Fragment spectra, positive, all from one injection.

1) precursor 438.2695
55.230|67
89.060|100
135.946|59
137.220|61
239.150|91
Ion formula probably C20H40NO9+. Another ion of the same compound would help confirm this. The spectrum may be mixed. Observed at 5.7 min. Collision energy 30.

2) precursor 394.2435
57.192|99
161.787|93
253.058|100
Ion formula probably C18H36NO8+. This scan alone may not settle the call. Some main peaks are unassigned, so the spectrum may be mixed. The spectrum may be mixed. Observed at 5.7 min. Collision energy 30.

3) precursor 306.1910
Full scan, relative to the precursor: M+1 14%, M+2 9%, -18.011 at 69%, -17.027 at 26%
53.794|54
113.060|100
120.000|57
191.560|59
Ion formula probably C14H28NO6+. This scan alone may not settle the call. Some main peaks are unassigned, so the spectrum may be mixed. Observed at 5.6 min. Collision energy 30.

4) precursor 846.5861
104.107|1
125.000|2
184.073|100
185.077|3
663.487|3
Ion formula probably C45H85NO11P+. This scan alone may not settle the call. Confidence 0.70. The spectrum may be mixed. Observed at 5.7 min. Collision energy 30.
Assigned peaks: 184.073: C5H15NO4P+

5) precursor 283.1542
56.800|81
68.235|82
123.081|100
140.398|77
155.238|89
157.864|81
Composition C15H23O5+; not identified further. May be an in-source fragment. Some main peaks are unassigned, so the spectrum may be mixed. The spectrum may be mixed. Observed at 5.7 min. Collision energy 30.

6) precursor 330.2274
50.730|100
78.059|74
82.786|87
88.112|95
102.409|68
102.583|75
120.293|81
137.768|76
Composition C17H32NO5+; not identified further. This scan alone may not settle the call. Some main peaks are unassigned, so the spectrum may be mixed. The spectrum may be mixed. Observed at 5.7 min. Collision energy 30.

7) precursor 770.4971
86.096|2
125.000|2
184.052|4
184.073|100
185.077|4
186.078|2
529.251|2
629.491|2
Tentatively the lipid PS 35:4 (C41H72NO10P, [M+H]+). Confidence 0.64. The spectrum may be mixed. Observed at 5.7 min. Collision energy 30.
Assigned peaks: 184.073: C5H15NO4P+

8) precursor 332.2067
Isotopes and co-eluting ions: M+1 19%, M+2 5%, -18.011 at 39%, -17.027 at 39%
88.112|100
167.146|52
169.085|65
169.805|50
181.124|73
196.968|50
Ion formula probably C16H30NO6+. This scan alone may not settle the call. Observed at 5.7 min. Collision energy 30.

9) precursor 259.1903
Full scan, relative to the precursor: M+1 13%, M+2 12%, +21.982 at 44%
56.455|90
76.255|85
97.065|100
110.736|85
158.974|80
Composition C14H27O4+; not identified further. This scan alone may not settle the call. Some main peaks are unassigned, so the spectrum may be mixed. Observed at 5.7 min. Collision energy 30.

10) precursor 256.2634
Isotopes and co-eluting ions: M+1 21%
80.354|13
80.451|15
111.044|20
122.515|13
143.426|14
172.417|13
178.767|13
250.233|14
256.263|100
Ion formula probably C16H34NO+. May be an in-source fragment. Some main peaks are unassigned, so the spectrum may be mixed. Observed at 5.7 min. Collision energy 30.

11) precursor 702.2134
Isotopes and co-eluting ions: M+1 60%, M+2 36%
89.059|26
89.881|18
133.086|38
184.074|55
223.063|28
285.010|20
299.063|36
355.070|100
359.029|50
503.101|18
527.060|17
Reads as siloxane background ion. This scan alone may not settle the call. Confidence 0.93. Observed at 5.7 min. Collision energy 30.

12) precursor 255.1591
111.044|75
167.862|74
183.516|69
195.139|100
Ion formula probably C14H23O4+. This scan alone may not settle the call. The spectrum may be mixed. Observed at 5.7 min. Collision energy 30.

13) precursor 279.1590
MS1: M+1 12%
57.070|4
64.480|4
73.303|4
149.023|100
Ion C16H23O4+, likely [M+H]+ of C16H22O4; structure open. Class: Benzene and substituted derivatives. This scan alone may not settle the call. Confidence 0.86. Observed at 5.6 min. Collision energy 30.
Assigned peaks: 57.070: C4H9+; 149.023: C8H5O3+
Structure candidates for C16H22O4 [M+H]+, most likely first: Dibutyl phthalate, CCCCOC(=O)c1ccccc1C(=O)OCCCC, p=0.26; Diisobutyl phthalate, CC(C)COC(=O)c1ccccc1C(=O)OCC(C)C, p=0.09; something else, p=0.65

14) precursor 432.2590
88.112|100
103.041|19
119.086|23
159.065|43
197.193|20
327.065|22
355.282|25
Small ions: 159.065 C7H11O4+, 88.112 C5H14N+. The spectrum may be mixed. Observed at 5.7 min. Collision energy 30.

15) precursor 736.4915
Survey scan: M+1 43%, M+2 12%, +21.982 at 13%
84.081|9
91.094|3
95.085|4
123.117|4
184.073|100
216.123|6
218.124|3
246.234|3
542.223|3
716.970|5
Ion formula probably C41H71NO8P+. Class: Glycerophospholipids. Confidence 0.82. Observed at 5.7 min. Collision energy 30.
Assigned peaks: 84.081: C5H10N+; 95.085: C7H11+; 184.073: C5H15NO4P+; 216.123: C10H18NO4+

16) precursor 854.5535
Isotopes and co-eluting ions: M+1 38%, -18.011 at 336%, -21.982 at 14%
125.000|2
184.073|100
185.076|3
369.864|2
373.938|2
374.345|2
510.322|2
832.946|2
Ion formula probably C46H81NO11P+. Confidence 0.72. Observed at 5.7 min. Collision energy 30.
Assigned peaks: 184.073: C5H15NO4P+

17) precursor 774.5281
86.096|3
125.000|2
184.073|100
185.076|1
Tentatively the lipid PS 35:2 (C41H76NO10P, [M+H]+). Confidence 0.59. The spectrum may be mixed. Observed at 5.7 min. Collision energy 30.
Assigned peaks: 184.073: C5H15NO4P+

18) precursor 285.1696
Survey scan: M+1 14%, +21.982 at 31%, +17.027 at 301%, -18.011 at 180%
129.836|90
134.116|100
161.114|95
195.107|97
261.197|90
Ion formula probably C15H25O5+. Another ion of the same compound would help confirm this. Some main peaks are unassigned, so the spectrum may be mixed. Observed at 5.7 min. Collision energy 30.

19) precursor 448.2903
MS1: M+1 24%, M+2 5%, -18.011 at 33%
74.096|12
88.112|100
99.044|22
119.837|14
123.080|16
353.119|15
Tentative formulas, best first: C22H42NO8+ (score 0.85, explains 74%). If C22H42NO8+: assigned ions: 123.080 C8H11O+, 99.044 C5H7O2+. Observed at 5.7 min. Collision energy 30.

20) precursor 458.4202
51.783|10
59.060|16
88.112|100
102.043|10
Ion formula probably C27H56NO4+. This scan alone may not settle the call. Confidence 0.71. The spectrum may be mixed. Observed at 5.6 min. Collision energy 30.
Assigned peaks: 88.112: C5H14N+

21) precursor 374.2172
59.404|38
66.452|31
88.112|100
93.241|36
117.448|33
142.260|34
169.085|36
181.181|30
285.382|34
Ion formula probably C18H32NO7+. This scan alone may not settle the call. Some main peaks are unassigned, so the spectrum may be mixed. The spectrum may be mixed. Observed at 5.7 min. Collision energy 30.

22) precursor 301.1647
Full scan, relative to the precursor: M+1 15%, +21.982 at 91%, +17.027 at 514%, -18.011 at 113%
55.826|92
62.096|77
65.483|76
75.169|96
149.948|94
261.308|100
Ion formula probably C15H25O6+. Another ion of the same compound would help confirm this. Some main peaks are unassigned, so the spectrum may be mixed. Observed at 5.6 min. Collision energy 30.

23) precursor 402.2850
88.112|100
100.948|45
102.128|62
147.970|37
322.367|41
Ion formula probably C21H40NO6+. Confidence 0.68. The spectrum may be mixed. Observed at 5.7 min. Collision energy 30.
Assigned peaks: 88.112: C5H14N+; 102.128: C6H16N+

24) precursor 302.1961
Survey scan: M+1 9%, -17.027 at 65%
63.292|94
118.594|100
Composition C15H28NO5+; not identified further. This scan alone may not settle the call. Some main peaks are unassigned, so the spectrum may be mixed. Observed at 5.7 min. Collision energy 30.

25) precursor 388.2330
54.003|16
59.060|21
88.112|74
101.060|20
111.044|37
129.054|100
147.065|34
Ion formula probably C19H34NO7+. Confidence 0.62. The spectrum may be mixed. Observed at 5.7 min. Collision energy 30.
Assigned peaks: 88.112: C5H14N+; 101.060: C5H9O2+; 111.044: C6H7O2+; 129.054: C6H9O3+; 147.065: C6H11O4+

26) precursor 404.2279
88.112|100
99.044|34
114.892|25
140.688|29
Ion formula probably C19H34NO8+. Confidence 0.51. The spectrum may be mixed. Observed at 5.7 min. Collision energy 30.
Assigned peaks: 88.112: C5H14N+; 99.044: C5H7O2+

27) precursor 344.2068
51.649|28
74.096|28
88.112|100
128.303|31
Ion formula probably C17H30NO6+. This scan alone may not settle the call. Confidence 0.84. The spectrum may be mixed. Observed at 5.6 min. Collision energy 30.
Assigned peaks: 74.096: C4H12N+; 88.112: C5H14N+

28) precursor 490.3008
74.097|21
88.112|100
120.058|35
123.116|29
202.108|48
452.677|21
Small ions: 123.116 C9H15+, 88.112 C5H14N+. The spectrum may be mixed. Observed at 5.6 min. Collision energy 30.

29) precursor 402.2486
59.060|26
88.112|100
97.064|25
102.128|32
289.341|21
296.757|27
Ion formula probably C20H36NO7+. This scan alone may not settle the call. Confidence 0.71. The spectrum may be mixed. Observed at 5.7 min. Collision energy 30.
Assigned peaks: 88.112: C5H14N+; 97.064: C6H9O+; 102.128: C6H16N+

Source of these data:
Species: Caenorhabditis elegans
Mass spectrometer: Thermo Orbitrap ID-X Tribrid
Study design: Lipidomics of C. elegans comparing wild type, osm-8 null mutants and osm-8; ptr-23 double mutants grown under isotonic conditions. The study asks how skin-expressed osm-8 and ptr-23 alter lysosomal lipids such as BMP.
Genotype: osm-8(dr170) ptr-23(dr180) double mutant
Material: whole worms (day 1 adults)
Method: positive mode lipidomics, C18
Time: day 1 adult
Medium: NGM plates with OP50, 51 mM NaCl
Dataset: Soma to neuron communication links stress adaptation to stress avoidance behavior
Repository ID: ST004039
